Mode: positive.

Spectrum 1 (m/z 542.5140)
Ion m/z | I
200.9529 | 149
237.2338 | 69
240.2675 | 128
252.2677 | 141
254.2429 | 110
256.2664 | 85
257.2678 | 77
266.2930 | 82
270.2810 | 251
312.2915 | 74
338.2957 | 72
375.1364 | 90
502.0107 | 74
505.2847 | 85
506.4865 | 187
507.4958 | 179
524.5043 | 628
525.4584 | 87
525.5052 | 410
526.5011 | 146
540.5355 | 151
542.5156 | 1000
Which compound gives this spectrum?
Probably Cer 33:0;O3, C33H67NO4, as [M+H]+. RT 537 s.

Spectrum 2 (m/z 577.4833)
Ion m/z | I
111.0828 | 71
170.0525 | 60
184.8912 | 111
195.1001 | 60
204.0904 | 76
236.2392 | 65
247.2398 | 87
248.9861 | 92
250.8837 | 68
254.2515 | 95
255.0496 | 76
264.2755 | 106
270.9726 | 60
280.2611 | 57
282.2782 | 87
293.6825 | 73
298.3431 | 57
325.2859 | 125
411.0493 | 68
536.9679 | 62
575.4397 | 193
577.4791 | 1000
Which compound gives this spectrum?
Ion formula probably C34H66NaO5+. A better scan would help confirm this. RT 537 s.

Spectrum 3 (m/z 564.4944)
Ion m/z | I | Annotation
90.9740 | 74 | 
158.9653 | 50 | 
184.8882 | 53 | 
185.8860 | 50 | 
226.9517 | 62 | 
281.2933 | 107 | 
282.2804 | 1000 | C18H36NO+
283.2842 | 146 | 
283.3198 | 45 | 
284.8141 | 51 | 
299.3064 | 253 | 
309.3253 | 83 | 
310.2769 | 61 | 
310.3114 | 741 | C20H40NO+
311.3144 | 149 | 
327.3371 | 189 | 
352.8065 | 40 | 
442.9798 | 44 | 
538.7422 | 43 | 
562.3337 | 62 | 
562.4792 | 46 | 
564.4936 | 533 | C33H67NNaO4+ precursor
What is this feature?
A weak lead: Cer 33:0;O3, C33H67NO4, [M+Na]+. This ion alone may not settle the call. Estimated probability 0.68. RT 538 s.

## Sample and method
Sample origin: Homo sapiens
Acquired on: impact
Material: feces
Clinical group: healthy
Method: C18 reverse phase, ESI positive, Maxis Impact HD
Extract: ethanol-water (9:1)
Time: day 2
Data set: Malawi Legume Study
